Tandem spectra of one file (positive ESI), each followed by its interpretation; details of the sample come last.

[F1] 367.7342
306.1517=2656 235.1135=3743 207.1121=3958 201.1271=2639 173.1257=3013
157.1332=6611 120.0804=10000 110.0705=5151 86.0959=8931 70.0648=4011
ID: Low-mass fragments fit 120.0804 C8H10N+, 86.0959 C5H12N+, 70.0648 C4H8N+. Possible markers: 120.0804 (phenylalanine immonium), 86.0959 (leucine or isoleucine immonium), 70.0648 (proline immonium). No formula scored well. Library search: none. It comes off at 2.5 min.

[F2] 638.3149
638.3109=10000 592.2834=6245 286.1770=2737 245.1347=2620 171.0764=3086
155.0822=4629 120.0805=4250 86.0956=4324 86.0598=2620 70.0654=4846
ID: Low-mass fragments fit 120.0805 C8H10N+, 86.0956 C5H12N+, 86.0598 C4H8NO+, 70.0654 C4H8N+. Possible markers: 120.0805 (phenylalanine immonium), 86.0956 (leucine or isoleucine immonium), 70.0654 (proline immonium). No formula scored well. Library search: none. It comes off at 2.5 min.

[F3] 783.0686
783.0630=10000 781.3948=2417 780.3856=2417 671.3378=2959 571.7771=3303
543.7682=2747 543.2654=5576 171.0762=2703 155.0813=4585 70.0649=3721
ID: Low-mass fragments fit 70.0649 C4H8N+. Possible markers: 70.0649 (proline immonium). No formula scored well. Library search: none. It comes off at 2.5 min.

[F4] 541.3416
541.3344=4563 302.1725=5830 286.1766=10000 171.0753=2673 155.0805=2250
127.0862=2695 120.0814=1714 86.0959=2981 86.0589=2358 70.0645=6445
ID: Low-mass fragments fit 171.0753 C7H11N2O3+, 120.0814 C8H10N+, 86.0959 C5H12N+, 86.0589 C4H8NO+, 70.0645 C4H8N+. Possible markers: 120.0814 (phenylalanine immonium), 86.0959 (leucine or isoleucine immonium), 70.0645 (proline immonium). No formula scored well. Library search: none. It comes off at 2.5 min.

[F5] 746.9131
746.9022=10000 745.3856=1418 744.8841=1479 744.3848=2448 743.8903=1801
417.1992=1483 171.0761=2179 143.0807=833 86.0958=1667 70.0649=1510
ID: Low-mass fragments fit 143.0807 C6H11N2O2+, 86.0958 C5H12N+, 70.0649 C4H8N+. Possible markers: 86.0958 (leucine or isoleucine immonium), 70.0649 (proline immonium). No formula scored well. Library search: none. It comes off at 2.5 min.

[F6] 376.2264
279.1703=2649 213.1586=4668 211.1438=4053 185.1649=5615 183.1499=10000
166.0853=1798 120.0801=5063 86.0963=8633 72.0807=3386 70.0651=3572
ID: Tentative composition C20H30N3O4+. It comes off at 2.5 min.
Peak assignments: m/z 279.1703 C15H23N2O3+ (loss of C5H7NO); m/z 213.1586 C11H21N2O2+ (loss of C9H9NO2); m/z 211.1438 C11H19N2O2+ (loss of C9H11NO2); m/z 185.1649 C10H21N2O+ (loss of C10H9NO3); m/z 166.0853 C9H12NO2+; m/z 120.0801 C8H10N+; m/z 86.0963 C5H12N+; m/z 72.0807 C4H10N+; m/z 70.0651 C4H8N+

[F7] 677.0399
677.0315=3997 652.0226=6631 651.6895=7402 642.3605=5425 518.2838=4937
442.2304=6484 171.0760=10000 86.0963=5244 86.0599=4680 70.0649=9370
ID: Low-mass fragments fit 86.0963 C5H12N+, 86.0599 C4H8NO+, 70.0649 C4H8N+. Possible markers: 86.0963 (leucine or isoleucine immonium), 70.0649 (proline immonium). No formula scored well. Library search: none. It comes off at 2.5 min.

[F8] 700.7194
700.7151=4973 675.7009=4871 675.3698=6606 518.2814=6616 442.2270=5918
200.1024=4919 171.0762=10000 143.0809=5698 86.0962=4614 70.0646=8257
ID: Low-mass fragments fit 86.0962 C5H12N+, 70.0646 C4H8N+. Possible markers: 86.0962 (leucine or isoleucine immonium), 70.0646 (proline immonium). No formula scored well. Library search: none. It comes off at 2.6 min.

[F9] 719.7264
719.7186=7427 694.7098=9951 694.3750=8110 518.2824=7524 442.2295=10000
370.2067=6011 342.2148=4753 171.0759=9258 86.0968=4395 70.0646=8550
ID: Low-mass fragments fit 86.0968 C5H12N+, 70.0646 C4H8N+. Possible markers: 86.0968 (leucine or isoleucine immonium), 70.0646 (proline immonium). No formula scored well. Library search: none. It comes off at 2.6 min.

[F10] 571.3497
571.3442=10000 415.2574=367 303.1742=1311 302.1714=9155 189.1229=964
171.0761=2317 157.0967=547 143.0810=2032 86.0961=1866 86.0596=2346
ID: Ion C26H47N6O8+, likely [M+H]+ of C26H46N6O8; structure open. Likely class: Carboxylic acids and derivatives. It comes off at 2.6 min.
Peak assignments: m/z 571.3442 precursor; m/z 415.2574 C24H35N2O4+ (loss of C2H12N4O4); m/z 189.1229 C8H17N2O3+; m/z 171.0761 C7H11N2O3+; m/z 157.0967 C7H13N2O2+; m/z 143.0810 C6H11N2O2+; m/z 86.0961 C5H12N+; m/z 86.0596 C4H8NO+

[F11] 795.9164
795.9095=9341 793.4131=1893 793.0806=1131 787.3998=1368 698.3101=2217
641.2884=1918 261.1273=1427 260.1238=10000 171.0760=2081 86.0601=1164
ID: Low-mass fragments fit 86.0601 C4H8NO+. No formula scored well. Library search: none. It comes off at 2.6 min.

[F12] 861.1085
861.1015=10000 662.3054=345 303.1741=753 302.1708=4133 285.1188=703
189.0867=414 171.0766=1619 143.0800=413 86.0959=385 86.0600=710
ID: Low-mass fragments fit 86.0959 C5H12N+, 86.0600 C4H8NO+. No formula scored well. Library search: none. It comes off at 2.6 min.

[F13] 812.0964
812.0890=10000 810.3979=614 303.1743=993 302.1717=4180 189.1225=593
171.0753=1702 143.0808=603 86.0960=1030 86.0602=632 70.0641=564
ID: Low-mass fragments fit 171.0753 C7H11N2O3+, 143.0808 C6H11N2O2+, 86.0960 C5H12N+, 86.0602 C4H8NO+, 70.0641 C4H8N+. Possible markers: 86.0960 (leucine or isoleucine immonium). No formula scored well. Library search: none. It comes off at 2.7 min.

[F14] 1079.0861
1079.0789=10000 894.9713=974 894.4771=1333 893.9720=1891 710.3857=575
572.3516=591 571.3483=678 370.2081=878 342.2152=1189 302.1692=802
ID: No formula scored well. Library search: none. It comes off at 2.7 min.

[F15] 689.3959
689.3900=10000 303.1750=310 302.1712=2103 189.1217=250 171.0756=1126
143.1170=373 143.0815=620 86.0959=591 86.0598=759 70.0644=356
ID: Low-mass fragments fit 86.0959 C5H12N+, 86.0598 C4H8NO+, 70.0644 C4H8N+. Possible markers: 86.0959 (leucine or isoleucine immonium), 70.0644 (proline immonium). No formula scored well. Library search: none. It comes off at 2.7 min.

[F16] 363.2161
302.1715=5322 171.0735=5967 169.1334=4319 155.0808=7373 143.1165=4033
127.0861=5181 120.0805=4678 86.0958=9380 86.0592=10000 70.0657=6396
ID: Low-mass fragments fit 169.1334 C9H17N2O+, 120.0805 C8H10N+, 86.0958 C5H12N+, 86.0592 C4H8NO+, 70.0657 C4H8N+. Possible markers: 120.0805 (phenylalanine immonium), 86.0958 (leucine or isoleucine immonium), 70.0657 (proline immonium). Tentative formulas, best first: C16H31N2O7+ (score 0.22, explains 82%). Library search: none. It comes off at 2.7 min.

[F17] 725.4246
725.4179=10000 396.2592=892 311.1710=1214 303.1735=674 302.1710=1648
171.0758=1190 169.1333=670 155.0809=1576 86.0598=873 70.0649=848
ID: Low-mass fragments fit 86.0598 C4H8NO+, 70.0649 C4H8N+. Possible markers: 70.0649 (proline immonium). No formula scored well. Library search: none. It comes off at 2.7 min.

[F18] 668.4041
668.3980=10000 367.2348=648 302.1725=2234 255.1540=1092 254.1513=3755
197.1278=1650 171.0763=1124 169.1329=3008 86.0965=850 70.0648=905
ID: Low-mass fragments fit 86.0965 C5H12N+, 70.0648 C4H8N+. Possible markers: 86.0965 (leucine or isoleucine immonium), 70.0648 (proline immonium). No formula scored well. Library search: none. It comes off at 2.7 min.

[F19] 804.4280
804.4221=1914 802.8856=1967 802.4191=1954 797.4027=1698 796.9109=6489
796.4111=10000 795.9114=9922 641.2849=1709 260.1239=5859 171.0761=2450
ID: No formula scored well. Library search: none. It comes off at 2.7 min.

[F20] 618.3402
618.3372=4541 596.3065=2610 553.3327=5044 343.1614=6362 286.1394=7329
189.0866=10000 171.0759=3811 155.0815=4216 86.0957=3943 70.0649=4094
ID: Low-mass fragments fit 86.0957 C5H12N+, 70.0649 C4H8N+. Possible markers: 86.0957 (leucine or isoleucine immonium), 70.0649 (proline immonium). No formula scored well. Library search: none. It comes off at 2.7 min.

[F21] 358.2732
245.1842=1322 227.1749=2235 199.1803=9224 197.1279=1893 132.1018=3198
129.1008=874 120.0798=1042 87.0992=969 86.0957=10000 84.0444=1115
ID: Ion C18H36N3O4+, likely [M+H]+ of C18H35N3O4; structure open. It comes off at 2.8 min.
Peak assignments: m/z 245.1842 C12H25N2O3+ (loss of C6H11NO); m/z 227.1749 C12H23N2O2+ (loss of C6H13NO2); m/z 199.1803 C11H23N2O+ (loss of C7H13NO3); m/z 197.1279 C10H17N2O2+ (loss of C8H19NO2); m/z 132.1018 C6H14NO2+; m/z 129.1008 C6H13N2O+; m/z 120.0798 C8H10N+; m/z 86.0957 C5H12N+; m/z 84.0444 C4H6NO+
Chance of each structure for C18H35N3O4 [M+H]+: Leu-leu-leu, CC(C)CC(N)C(=O)NC(CC(C)C)C(=O)NC(CC(C)C)C(=O)O 15%; Ile-Ile-Ile, CCC(C)C(N)C(=O)NC(C(=O)NC(C(=O)O)C(C)CC)C(C)CC 4%; not listed 81%

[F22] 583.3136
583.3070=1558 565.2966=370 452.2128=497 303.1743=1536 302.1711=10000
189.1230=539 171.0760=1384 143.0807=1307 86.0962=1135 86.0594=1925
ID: Tentative composition C26H43N6O9+. It comes off at 2.8 min.
Peak assignments: m/z 583.3070 precursor; m/z 452.2128 C20H30N5O7+ (loss of C6H13NO2); m/z 189.1230 C8H17N2O3+; m/z 171.0760 C7H11N2O3+; m/z 143.0807 C6H11N2O2+; m/z 86.0962 C5H12N+; m/z 86.0594 C4H8NO+

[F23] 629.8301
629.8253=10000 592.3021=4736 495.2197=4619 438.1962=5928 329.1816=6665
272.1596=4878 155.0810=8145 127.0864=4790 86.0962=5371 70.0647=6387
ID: Low-mass fragments fit 86.0962 C5H12N+, 70.0647 C4H8N+. Possible markers: 86.0962 (leucine or isoleucine immonium), 70.0647 (proline immonium). No formula scored well. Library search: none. It comes off at 2.8 min.

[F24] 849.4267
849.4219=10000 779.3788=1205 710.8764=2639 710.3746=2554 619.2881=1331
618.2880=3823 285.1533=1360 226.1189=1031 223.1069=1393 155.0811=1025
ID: No formula scored well. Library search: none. It comes off at 2.8 min.

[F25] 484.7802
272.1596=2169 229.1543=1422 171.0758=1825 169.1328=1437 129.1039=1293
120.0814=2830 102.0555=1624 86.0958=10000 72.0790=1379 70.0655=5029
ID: Low-mass fragments fit 102.0555 C4H8NO2+, 86.0958 C5H12N+, 70.0655 C4H8N+. Possible markers: 86.0958 (leucine or isoleucine immonium), 70.0655 (proline immonium). No formula scored well. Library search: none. It comes off at 2.9 min.

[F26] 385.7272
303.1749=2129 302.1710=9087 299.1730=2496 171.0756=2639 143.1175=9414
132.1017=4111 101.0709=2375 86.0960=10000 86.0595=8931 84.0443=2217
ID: Low-mass fragments fit 101.0709 C4H9N2O+, 86.0960 C5H12N+, 86.0595 C4H8NO+, 84.0443 C4H6NO+. Possible markers: 86.0960 (leucine or isoleucine immonium), 84.0443 (glutamate or glutamine fragment). No formula scored well. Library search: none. It comes off at 2.9 min.

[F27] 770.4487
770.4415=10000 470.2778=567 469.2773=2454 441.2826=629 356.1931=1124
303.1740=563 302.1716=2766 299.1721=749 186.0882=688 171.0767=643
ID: No formula scored well. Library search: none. It comes off at 2.9 min.

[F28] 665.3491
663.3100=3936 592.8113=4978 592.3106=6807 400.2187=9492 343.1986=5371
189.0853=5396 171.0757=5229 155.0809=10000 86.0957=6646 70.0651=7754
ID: Low-mass fragments fit 86.0957 C5H12N+, 70.0651 C4H8N+. Possible markers: 86.0957 (leucine or isoleucine immonium), 70.0651 (proline immonium). No formula scored well. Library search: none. It comes off at 2.9 min.

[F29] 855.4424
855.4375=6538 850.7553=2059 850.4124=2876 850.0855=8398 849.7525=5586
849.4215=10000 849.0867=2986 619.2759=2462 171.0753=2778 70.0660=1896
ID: Low-mass fragments fit 171.0753 C7H11N2O3+, 70.0660 C4H8N+. Possible markers: 70.0660 (proline immonium). No formula scored well. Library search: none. It comes off at 2.9 min.

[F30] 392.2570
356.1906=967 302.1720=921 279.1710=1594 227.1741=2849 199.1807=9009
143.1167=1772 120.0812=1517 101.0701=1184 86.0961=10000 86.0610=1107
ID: Ion C21H34N3O4+, likely [M+H]+ of C21H33N3O4; structure open. Likely class: Polypeptides. It comes off at 2.9 min.
Peak assignments: m/z 302.1720 C18H24NO3+ (loss of C3H10N2O); m/z 279.1710 C15H23N2O3+ (loss of C6H11NO); m/z 227.1741 C12H23N2O2+ (loss of C9H11NO2); m/z 199.1807 C11H23N2O+ (loss of C10H11NO3); m/z 143.1167 C7H15N2O+; m/z 120.0812 C8H10N+; m/z 101.0701 C4H9N2O+; m/z 86.0961 C5H12N+
Chance of each structure for C21H33N3O4 [M+H]+: Leu-Leu-Phe, CC(C)CC(N)C(=O)NC(CC(C)C)C(=O)NC(Cc1ccccc1)C(=O)O 6%; Leu-Ile-Phe, CCC(C)C(NC(=O)C(N)CC(C)C)C(=O)NC(Cc1ccccc1)C(=O)O 5%; not listed 89%

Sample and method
MS platform: Xevo G2 Q-Tof
Study design: Saprobic Stachybotrys fungi isolated from semi-arid regions of Brazil were cultured with different additives, likely to induce spirolactam/spirolactone metabolites. Each treatment has a matching blank (medium) sample.
Run type: medium control
Project: Stachybotrys at
Keywords: spirolactans
